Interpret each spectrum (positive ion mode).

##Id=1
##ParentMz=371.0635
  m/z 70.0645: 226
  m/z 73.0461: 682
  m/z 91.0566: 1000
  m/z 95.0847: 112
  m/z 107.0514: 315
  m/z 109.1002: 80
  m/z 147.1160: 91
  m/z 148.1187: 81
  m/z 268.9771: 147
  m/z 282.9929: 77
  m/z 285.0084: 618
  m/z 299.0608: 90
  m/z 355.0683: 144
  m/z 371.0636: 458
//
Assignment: Reads as siloxane background ion. Estimated probability 0.95. tR 10.2 min.

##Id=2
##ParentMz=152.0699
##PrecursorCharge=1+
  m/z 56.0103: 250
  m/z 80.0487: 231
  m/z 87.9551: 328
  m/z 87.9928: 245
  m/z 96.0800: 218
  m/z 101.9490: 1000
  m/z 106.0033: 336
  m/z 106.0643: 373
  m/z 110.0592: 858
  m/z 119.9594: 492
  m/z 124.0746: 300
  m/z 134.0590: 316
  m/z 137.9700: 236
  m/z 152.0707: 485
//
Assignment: Precursor loses H2O to 134.0590, CO to 124.0746, C2H2O to 110.0592, CH2O2 to 106.0643. Fragments with one fitting formula: 124.0746 C7H10NO+, 110.0592 C6H8NO+, 106.0643 C7H8N+, 96.0800 C6H10N+, 80.0487 C5H6N+. tR 10.2 min.

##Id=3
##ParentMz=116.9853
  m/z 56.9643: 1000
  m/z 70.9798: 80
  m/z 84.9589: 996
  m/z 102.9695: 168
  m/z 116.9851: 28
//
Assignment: Reads as inorganic or metal-containing ion. Estimated probability 0.80. tR 10.2 min.

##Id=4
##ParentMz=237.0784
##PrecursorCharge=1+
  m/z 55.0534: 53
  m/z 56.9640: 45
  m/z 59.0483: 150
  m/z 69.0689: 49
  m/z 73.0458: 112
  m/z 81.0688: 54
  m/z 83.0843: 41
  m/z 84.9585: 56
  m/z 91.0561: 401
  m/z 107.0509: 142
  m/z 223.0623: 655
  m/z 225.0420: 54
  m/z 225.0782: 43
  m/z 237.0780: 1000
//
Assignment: Reads as siloxane background ion. Estimated probability 0.95. tR 10.2 min.

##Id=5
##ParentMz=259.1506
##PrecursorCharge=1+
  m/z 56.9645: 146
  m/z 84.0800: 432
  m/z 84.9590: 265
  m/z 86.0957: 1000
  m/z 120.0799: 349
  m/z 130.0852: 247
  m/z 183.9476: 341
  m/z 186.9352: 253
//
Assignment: Fragments with one fitting formula: 120.0799 C8H10N+, 86.0957 C5H12N+, 84.0800 C5H10N+. Often a marker: 120.0799 (phenylalanine immonium), 86.0957 (leucine or isoleucine immonium), 84.0800 (lysine or pipecolate immonium); isomers are possible. tR 10.2 min.

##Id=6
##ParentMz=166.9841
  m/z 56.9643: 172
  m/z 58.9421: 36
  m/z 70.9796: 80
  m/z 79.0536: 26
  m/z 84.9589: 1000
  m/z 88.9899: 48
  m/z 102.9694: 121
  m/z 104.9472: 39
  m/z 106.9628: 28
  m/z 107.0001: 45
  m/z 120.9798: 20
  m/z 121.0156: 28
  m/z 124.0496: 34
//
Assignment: Reads as inorganic or metal-containing ion. Estimated probability 0.80. tR 10.2 min.

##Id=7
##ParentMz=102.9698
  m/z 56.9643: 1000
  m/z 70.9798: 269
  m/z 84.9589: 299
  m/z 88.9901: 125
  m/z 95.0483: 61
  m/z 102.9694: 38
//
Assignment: Probably not a sample metabolite as such: calcium adduct ion, CaCH3O3+. Estimated probability 0.91. tR 10.2 min.

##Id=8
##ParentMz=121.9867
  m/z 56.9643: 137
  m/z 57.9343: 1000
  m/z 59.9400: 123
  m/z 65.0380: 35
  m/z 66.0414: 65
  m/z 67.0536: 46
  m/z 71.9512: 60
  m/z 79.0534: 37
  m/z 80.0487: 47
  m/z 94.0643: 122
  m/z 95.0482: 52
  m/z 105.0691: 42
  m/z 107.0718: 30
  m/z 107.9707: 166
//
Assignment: No confident match or formula. tR 10.2 min.

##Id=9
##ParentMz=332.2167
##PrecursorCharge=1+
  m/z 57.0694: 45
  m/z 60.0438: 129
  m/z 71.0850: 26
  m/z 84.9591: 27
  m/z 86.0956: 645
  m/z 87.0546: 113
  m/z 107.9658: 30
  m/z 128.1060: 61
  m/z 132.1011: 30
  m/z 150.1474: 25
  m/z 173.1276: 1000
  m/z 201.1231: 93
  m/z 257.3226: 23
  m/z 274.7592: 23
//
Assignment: Tentatively Ser-Ile-Leu, CCC(C)C(NC(=O)C(N)CO)C(=O)NC(CC(C)C)C(=O)O or a related isomer (C15H29N3O5, [M+H]+). Likely class: Carboxylic acids and derivatives. Estimated probability 0.51. tR 10.2 min.
Candidates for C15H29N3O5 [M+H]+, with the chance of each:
- Ser-Ile-Ile, CCC(C)C(NC(=O)C(NC(=O)C(N)CO)C(C)CC)C(=O)O: 16%
- Ser-Ile-Leu, CCC(C)C(NC(=O)C(N)CO)C(=O)NC(CC(C)C)C(=O)O: 10%
- Ser-Leu-Leu, CC(C)CC(NC(=O)C(CC(C)C)NC(=O)C(N)CO)C(=O)O: 4%
- Ser-Leu-Ile, CCC(C)C(NC(=O)C(CC(C)C)NC(=O)C(N)CO)C(=O)O: 4%
- none of these: 66%
Fragment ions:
- 173.1276: C8H17N2O2+
- 128.1060: C7H14NO+
- 87.0546: C3H7N2O+
- 86.0956: C5H12N+
- 60.0438: C2H6NO+
- 57.0694: C4H9+

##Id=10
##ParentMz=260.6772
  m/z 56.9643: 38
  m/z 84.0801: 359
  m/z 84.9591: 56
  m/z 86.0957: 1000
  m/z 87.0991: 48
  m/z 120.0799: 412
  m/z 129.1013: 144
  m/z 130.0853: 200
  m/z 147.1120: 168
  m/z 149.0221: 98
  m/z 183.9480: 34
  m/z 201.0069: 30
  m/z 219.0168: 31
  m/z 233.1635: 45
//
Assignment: Unassigned. tR 10.2 min.

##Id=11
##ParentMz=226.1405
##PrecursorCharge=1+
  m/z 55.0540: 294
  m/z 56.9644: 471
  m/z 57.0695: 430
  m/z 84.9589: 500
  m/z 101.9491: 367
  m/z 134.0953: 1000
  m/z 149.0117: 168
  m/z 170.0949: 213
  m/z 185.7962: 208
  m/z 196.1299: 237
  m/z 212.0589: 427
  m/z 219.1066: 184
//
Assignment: Precursor loses CH2O to 196.1299. Fragments with one fitting formula: 57.0695 C4H9+, 55.0540 C4H7+. tR 10.2 min.

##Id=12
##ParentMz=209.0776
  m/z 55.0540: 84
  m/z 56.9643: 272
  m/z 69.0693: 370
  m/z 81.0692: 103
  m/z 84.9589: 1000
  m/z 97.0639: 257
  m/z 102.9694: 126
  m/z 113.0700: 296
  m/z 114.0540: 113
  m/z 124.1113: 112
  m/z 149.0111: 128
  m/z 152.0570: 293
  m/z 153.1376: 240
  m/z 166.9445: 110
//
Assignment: Tentative composition C9H14NaO4+. Another ion of the same compound would help confirm this. Much of the strong signal is not assigned to this ion. tR 10.2 min.

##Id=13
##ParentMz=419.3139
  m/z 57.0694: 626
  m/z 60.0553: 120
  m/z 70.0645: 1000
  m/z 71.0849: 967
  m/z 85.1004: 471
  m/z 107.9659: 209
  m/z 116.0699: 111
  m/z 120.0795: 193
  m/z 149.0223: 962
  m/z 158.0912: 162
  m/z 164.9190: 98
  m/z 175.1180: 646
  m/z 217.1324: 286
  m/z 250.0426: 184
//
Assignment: Fragments with one fitting formula: 158.0912 C6H12N3O2+, 120.0795 C8H10N+, 116.0699 C5H10NO2+, 85.1004 C6H13+, 71.0849 C5H11+, 70.0645 C4H8N+, 57.0694 C4H9+. Often a marker: 120.0795 (phenylalanine immonium), 70.0645 (proline immonium); isomers are possible. tR 10.2 min.

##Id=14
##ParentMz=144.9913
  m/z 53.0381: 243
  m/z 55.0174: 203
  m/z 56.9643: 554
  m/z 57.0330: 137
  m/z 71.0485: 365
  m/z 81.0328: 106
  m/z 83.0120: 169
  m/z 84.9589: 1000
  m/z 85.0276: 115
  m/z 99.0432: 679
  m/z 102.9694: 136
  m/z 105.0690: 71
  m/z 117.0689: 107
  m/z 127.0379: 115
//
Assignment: Fragments with one fitting formula: 83.0120 C4H3O2+. tR 10.2 min.

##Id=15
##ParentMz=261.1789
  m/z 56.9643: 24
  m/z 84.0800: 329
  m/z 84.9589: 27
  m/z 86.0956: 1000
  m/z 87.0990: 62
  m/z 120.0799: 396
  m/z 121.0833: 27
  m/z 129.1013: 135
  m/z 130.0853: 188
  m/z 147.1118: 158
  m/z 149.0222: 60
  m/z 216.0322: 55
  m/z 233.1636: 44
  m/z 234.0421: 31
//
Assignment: Tentative composition C12H25N2O4+. Estimated probability 0.59. tR 10.3 min.
Fragment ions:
- 147.1118: C6H15N2O2+
- 130.0853: C6H12NO2+
- 129.1013: C6H13N2O+
- 120.0799: C8H10N+
- 86.0956: C5H12N+
- 84.0800: C5H10N+

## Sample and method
Organism: Homo sapiens
MS platform: Orbitrap Fusion Lumos
Method: C18 HSS T3, positive mode
Material: plasma (NIST RM 8231 suite)
Extract: cold ethanol protein precipitation
Group: suite 3 material A
Study: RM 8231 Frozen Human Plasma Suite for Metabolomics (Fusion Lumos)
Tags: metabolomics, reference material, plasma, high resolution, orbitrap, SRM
